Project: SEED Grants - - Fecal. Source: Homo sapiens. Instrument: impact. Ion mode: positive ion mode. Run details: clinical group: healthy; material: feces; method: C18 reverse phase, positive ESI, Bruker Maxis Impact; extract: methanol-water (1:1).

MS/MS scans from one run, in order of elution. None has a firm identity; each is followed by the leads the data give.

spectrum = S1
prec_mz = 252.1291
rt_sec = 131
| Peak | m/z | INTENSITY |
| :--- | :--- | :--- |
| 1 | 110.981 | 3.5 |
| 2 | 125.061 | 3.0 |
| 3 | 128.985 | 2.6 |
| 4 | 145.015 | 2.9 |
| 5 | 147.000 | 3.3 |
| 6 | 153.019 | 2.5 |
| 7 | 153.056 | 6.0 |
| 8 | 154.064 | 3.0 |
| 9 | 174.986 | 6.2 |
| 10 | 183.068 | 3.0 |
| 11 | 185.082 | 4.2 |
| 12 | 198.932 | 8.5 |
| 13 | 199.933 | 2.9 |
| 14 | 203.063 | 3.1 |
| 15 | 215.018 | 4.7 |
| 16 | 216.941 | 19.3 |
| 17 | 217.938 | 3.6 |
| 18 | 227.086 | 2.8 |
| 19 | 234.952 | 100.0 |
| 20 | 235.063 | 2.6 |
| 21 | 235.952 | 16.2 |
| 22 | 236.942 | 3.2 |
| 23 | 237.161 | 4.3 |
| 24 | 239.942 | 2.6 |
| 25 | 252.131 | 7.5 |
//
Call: Likely inorganic or metal-containing ion.

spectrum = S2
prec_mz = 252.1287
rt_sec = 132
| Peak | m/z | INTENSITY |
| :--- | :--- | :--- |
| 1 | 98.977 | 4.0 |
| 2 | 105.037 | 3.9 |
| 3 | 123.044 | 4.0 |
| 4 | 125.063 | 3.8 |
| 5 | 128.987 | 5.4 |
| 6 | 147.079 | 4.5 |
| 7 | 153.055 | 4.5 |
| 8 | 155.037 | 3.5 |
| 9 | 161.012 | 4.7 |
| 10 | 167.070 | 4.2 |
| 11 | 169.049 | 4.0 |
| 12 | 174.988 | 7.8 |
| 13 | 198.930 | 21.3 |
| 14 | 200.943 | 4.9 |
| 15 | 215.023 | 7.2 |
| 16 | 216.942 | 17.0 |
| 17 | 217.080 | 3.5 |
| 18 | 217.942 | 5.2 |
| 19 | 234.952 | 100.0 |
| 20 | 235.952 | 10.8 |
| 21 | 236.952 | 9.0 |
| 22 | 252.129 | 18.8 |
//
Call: Likely inorganic or metal-containing ion.

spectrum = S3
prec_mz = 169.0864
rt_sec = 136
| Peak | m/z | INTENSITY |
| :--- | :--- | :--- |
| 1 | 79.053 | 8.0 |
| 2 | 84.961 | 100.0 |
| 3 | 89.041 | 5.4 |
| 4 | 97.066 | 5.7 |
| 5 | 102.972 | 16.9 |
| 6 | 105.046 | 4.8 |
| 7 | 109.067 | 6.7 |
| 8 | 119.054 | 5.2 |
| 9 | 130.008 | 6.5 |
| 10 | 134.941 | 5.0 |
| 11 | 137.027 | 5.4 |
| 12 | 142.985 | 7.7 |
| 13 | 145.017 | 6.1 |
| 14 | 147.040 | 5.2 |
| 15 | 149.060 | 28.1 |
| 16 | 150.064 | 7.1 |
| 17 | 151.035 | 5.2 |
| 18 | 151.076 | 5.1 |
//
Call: Assigned ions: 109.067 C7H9O+, 79.053 C6H7+. Tentative composition C9H13O3+. Much of the strong signal is not assigned to this ion.

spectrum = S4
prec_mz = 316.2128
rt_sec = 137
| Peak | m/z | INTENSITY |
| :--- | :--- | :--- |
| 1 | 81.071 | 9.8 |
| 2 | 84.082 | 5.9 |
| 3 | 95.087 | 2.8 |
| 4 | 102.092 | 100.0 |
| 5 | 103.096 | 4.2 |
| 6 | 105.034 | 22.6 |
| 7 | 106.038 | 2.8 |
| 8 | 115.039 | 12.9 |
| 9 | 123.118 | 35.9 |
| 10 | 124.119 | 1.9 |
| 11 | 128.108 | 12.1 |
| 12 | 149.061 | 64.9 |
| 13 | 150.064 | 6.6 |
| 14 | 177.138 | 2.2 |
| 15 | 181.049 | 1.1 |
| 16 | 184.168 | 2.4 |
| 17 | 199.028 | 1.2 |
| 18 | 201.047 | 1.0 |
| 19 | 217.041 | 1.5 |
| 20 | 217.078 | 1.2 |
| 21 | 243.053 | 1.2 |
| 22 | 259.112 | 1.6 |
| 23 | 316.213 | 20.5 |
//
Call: Main product ions: 149.061 C9H9O2+, 128.108 C7H14NO+, 123.118 C9H15+, 115.039 C5H7O3+, 105.034 C7H5O+, 102.092 C5H12NO+. Likely formula C16H29NO5 ([M+H]+, ion C16H30NO5+).
Candidates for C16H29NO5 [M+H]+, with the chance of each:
- 21% COC(=O)CCC(=O)OCCN1C(C)(C)CC(O)CC1(C)C
- 6% COC(=O)CCC(=O)OC1CC(C)(C)N(CCO)C(C)(C)C1 (in silico)
- 73% other

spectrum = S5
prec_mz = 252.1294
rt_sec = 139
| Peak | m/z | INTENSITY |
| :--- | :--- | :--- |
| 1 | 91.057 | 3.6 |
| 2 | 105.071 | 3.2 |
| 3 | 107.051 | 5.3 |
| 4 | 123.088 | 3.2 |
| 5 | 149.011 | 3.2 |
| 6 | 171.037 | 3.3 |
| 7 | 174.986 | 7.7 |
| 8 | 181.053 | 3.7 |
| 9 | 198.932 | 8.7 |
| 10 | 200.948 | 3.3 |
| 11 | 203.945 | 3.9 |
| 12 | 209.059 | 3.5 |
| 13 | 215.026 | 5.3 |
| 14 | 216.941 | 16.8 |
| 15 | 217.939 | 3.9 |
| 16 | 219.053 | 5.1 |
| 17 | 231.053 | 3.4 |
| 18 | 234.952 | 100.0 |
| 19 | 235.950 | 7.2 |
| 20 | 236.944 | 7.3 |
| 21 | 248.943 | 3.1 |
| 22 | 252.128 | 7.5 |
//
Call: Likely inorganic or metal-containing ion.

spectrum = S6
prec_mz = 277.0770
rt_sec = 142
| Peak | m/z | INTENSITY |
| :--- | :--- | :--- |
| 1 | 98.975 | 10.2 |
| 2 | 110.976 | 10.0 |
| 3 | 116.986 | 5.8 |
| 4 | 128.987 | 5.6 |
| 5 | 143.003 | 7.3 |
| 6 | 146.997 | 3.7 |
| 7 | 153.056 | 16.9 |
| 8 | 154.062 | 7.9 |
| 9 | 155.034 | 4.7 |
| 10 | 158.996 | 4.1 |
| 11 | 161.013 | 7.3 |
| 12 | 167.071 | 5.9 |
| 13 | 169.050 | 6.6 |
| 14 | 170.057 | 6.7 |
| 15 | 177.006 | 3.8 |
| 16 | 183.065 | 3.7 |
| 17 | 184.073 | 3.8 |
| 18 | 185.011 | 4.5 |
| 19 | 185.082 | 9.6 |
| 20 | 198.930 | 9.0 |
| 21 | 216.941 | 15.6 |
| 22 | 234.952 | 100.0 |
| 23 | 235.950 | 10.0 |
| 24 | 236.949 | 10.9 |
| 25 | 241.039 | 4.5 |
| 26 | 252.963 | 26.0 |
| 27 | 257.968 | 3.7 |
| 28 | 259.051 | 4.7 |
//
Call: Tentative composition C12H13N4O2S+. This scan alone may not settle the call. Much of the strong signal is not assigned to this ion.

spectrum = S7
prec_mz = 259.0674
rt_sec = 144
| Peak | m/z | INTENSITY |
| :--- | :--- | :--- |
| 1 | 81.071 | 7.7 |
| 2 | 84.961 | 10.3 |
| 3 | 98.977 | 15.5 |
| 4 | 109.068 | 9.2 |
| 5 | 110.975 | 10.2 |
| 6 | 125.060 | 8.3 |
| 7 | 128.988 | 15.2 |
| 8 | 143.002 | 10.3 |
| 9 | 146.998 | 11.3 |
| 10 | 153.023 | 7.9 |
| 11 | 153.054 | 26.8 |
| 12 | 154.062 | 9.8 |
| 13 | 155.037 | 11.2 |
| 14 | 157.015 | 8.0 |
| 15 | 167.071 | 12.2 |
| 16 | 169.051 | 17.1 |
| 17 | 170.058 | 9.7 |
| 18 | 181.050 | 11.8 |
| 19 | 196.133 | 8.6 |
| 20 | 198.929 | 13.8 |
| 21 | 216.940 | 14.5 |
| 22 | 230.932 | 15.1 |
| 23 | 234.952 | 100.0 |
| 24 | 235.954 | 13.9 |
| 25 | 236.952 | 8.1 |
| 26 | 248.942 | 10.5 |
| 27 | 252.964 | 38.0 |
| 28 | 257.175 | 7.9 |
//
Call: Fragments with one fitting formula: 81.071 C6H9+. No confident formula. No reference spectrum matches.

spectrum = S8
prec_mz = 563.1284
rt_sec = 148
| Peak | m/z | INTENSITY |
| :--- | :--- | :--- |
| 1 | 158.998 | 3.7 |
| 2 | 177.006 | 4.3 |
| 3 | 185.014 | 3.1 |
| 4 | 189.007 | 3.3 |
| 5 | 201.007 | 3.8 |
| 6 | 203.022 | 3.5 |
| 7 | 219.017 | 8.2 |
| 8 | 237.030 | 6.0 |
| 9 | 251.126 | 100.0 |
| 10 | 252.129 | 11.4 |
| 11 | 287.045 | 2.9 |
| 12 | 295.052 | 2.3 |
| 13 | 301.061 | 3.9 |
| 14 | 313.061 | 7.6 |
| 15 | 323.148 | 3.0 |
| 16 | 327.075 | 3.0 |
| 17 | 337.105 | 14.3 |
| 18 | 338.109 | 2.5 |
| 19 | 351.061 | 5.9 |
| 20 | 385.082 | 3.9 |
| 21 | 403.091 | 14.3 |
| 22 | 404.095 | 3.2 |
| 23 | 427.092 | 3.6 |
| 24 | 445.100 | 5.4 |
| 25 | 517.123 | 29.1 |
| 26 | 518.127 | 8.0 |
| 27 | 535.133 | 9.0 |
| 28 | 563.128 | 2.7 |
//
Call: Losses from the precursor: CH2O2 to 517.123. Candidate ion formulas, none certain: C28H23N2O11+ (97% of fragment height). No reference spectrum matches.

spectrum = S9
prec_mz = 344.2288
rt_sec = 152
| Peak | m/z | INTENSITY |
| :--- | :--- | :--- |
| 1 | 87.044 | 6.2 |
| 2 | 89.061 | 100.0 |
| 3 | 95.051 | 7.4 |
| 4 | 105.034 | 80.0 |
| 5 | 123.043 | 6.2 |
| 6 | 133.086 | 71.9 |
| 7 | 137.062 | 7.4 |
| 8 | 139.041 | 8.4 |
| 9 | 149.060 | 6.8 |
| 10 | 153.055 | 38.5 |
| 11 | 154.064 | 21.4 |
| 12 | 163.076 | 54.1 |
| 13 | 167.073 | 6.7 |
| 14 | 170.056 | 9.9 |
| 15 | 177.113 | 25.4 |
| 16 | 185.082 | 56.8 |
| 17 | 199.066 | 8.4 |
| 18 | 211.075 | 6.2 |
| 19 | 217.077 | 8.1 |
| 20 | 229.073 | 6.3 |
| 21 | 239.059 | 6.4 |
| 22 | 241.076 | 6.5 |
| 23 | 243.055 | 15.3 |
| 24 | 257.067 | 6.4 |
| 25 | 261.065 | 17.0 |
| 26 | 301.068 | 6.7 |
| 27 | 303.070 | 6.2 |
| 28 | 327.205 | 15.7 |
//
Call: Losses from the precursor: NH3 to 327.205. Assigned ions: 185.082 C9H13O4+, 163.076 C10H11O2+, 153.055 C8H9O3+, 133.086 C6H13O3+, 105.034 C7H5O+, 89.061 C4H9O2+. Likely heptaethylene glycol, OCCOCCOCCOCCOCCOCCOCCO (C14H30O8, [M+NH4]+).
Candidates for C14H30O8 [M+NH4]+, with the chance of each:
- 86% heptaethylene glycol, OCCOCCOCCOCCOCCOCCOCCO
- 14% other

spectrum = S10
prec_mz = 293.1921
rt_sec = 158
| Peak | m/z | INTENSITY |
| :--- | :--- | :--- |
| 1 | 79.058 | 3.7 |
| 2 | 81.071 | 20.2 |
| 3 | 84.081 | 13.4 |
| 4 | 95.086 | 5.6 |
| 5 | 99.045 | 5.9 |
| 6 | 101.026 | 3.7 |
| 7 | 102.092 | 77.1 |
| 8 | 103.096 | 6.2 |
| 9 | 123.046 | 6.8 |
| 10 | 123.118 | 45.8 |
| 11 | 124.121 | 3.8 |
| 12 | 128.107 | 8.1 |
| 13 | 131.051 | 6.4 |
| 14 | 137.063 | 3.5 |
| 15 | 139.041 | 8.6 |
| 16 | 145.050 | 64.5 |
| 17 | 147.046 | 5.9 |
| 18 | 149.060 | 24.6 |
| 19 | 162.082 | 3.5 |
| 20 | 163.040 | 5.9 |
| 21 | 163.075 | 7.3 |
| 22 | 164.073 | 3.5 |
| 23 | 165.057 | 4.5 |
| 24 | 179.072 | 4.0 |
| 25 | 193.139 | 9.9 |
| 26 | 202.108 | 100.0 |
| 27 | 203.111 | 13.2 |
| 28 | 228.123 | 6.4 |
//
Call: Fragments with one fitting formula: 123.118 C9H15+, 84.081 C5H10N+, 81.071 C6H9+. No confident formula. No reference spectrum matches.

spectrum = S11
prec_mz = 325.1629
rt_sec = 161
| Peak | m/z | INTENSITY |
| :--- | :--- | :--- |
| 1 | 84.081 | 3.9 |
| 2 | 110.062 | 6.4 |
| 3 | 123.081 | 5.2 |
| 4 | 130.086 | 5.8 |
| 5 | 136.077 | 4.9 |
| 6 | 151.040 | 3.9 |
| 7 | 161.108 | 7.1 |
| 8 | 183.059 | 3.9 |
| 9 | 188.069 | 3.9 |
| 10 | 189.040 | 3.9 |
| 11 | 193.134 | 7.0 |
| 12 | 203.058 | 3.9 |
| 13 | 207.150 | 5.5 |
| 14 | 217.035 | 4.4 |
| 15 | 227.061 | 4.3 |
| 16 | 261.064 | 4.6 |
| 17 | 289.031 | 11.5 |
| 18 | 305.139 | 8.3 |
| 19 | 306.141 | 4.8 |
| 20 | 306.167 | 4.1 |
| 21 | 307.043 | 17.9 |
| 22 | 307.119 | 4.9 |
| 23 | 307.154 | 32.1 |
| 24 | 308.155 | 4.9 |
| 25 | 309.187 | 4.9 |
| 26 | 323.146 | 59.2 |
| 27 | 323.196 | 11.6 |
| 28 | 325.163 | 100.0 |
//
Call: Losses from the precursor: H2O to 307.154. Fragments with one fitting formula: 84.081 C5H10N+. No confident formula. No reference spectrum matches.

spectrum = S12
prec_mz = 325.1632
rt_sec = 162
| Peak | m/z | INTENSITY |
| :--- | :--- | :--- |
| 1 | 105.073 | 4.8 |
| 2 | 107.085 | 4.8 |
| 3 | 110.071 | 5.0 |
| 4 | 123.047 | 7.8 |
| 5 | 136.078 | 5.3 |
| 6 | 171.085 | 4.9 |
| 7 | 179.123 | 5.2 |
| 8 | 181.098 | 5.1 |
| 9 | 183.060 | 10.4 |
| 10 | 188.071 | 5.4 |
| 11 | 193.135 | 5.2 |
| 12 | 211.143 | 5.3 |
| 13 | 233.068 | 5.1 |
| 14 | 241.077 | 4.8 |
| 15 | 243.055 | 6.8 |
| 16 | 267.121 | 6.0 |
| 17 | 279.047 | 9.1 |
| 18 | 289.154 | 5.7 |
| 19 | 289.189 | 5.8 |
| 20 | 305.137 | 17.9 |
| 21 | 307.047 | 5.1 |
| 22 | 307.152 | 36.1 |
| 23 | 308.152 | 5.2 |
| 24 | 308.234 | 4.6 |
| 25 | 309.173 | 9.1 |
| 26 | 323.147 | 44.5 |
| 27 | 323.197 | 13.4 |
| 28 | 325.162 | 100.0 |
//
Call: Losses from the precursor: H2O to 307.152, HCl to 289.189. No confident formula. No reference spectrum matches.

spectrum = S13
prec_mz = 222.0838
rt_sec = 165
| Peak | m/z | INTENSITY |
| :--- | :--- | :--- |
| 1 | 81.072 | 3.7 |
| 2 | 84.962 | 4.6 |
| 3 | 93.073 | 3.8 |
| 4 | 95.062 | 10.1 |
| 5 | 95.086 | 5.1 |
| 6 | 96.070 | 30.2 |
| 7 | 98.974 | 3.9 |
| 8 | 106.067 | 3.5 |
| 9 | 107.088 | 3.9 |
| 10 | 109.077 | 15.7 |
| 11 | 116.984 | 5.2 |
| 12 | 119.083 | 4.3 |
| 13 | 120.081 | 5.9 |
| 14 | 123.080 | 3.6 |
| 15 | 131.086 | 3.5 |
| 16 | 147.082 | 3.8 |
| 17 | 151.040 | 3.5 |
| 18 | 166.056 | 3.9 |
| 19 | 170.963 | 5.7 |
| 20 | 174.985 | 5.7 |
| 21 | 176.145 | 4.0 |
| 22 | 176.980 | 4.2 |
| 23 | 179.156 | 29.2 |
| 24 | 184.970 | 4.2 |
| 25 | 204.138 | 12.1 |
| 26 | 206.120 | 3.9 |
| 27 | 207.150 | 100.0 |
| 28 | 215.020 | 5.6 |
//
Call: Fragments with one fitting formula: 109.077 C6H9N2+, 95.062 C5H7N2+. No confident formula. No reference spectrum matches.

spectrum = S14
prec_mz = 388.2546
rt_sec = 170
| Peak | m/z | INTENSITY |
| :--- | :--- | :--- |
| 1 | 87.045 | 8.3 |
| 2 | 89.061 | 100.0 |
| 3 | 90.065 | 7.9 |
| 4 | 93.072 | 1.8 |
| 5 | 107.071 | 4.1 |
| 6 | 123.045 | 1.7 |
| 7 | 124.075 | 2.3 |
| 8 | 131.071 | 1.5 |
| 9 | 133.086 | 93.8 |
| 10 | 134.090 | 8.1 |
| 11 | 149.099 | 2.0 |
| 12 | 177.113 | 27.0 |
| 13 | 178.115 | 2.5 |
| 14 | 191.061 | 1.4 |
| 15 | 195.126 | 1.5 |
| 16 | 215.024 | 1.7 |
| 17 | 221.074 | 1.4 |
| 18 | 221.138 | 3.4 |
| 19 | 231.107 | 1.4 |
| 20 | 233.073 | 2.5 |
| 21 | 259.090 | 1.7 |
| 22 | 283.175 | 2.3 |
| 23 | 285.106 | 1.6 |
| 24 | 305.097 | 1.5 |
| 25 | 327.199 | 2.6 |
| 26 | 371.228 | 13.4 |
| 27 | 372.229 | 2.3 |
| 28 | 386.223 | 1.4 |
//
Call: Losses from the precursor: NH3 to 371.228. Fragment formulas: 371.228 C16H35O9+, 177.113 C8H17O4+, 133.086 C6H13O3+, 107.071 C4H11O3+, 89.061 C4H9O2+, 87.045 C4H7O2+. Likely Octaethylene glycol, OCCOCCOCCOCCOCCOCCOCCOCCO (C16H34O9, [M+NH4]+). Likely class: Organooxygen compounds.
Candidates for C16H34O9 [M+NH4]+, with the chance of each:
- 87% Octaethylene glycol, OCCOCCOCCOCCOCCOCCOCCOCCO
- 13% other

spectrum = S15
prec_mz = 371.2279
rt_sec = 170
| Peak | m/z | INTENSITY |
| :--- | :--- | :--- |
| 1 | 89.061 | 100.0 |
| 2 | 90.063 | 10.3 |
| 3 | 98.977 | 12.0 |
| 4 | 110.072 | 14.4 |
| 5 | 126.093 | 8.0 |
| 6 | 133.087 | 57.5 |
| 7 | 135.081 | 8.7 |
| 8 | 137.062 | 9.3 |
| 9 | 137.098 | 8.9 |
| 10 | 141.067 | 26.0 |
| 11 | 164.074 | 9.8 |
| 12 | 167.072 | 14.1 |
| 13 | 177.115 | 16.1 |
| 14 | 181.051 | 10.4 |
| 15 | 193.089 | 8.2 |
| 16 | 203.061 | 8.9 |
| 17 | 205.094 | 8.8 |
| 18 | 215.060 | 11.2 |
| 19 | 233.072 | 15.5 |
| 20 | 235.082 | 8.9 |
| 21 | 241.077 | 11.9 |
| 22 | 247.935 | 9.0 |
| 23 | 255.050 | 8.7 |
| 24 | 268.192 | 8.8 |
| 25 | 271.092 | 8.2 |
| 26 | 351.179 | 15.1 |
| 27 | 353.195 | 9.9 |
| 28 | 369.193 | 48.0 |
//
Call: Tentatively Octaethylene glycol, OCCOCCOCCOCCOCCOCCOCCOCCO (C16H34O9, [M+H]+). This scan alone may not settle the call.
Candidates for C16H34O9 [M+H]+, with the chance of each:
- 64% Octaethylene glycol, OCCOCCOCCOCCOCCOCCOCCOCCO
- 36% other
